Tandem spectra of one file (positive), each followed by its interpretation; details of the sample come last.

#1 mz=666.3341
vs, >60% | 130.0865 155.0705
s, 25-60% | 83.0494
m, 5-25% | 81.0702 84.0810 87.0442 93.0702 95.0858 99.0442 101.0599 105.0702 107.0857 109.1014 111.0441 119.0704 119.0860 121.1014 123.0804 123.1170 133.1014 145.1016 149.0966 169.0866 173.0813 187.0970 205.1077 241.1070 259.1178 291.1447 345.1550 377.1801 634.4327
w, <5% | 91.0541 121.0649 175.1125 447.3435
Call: Small ions: 155.0705 C8H11O3+, 130.0865 C6H12NO2+, 99.0442 C5H7O2+, 84.0810 C5H10N+, 83.0494 C5H7O+. Possible markers: 84.0810 (lysine or pipecolate immonium). Eluted at 593 s.

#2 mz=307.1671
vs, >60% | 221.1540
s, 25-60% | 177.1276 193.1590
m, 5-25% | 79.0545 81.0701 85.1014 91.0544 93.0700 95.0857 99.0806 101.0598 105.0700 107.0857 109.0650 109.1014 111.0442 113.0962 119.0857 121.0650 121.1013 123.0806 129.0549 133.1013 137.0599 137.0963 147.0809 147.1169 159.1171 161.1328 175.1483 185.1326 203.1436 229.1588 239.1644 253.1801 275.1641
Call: Small ions: 161.1328 C12H17+, 119.0857 C9H11+, 105.0700 C8H9+, 99.0806 C6H11O+, 95.0857 C7H11+. Eluted at 594 s.

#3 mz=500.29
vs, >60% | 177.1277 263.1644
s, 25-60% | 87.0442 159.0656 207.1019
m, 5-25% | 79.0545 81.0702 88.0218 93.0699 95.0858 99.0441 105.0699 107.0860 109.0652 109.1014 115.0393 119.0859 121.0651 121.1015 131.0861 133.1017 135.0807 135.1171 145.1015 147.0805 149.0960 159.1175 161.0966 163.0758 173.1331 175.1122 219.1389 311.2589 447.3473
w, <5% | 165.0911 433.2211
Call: Small ions: 159.0656 C7H11O4+, 121.0651 C8H9O+, 115.0393 C5H7O3+, 99.0441 C5H7O2+, 87.0442 C4H7O2+. Eluted at 597 s.

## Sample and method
Source given for the study: environmental samples
MS platform: Q Exactive
Sample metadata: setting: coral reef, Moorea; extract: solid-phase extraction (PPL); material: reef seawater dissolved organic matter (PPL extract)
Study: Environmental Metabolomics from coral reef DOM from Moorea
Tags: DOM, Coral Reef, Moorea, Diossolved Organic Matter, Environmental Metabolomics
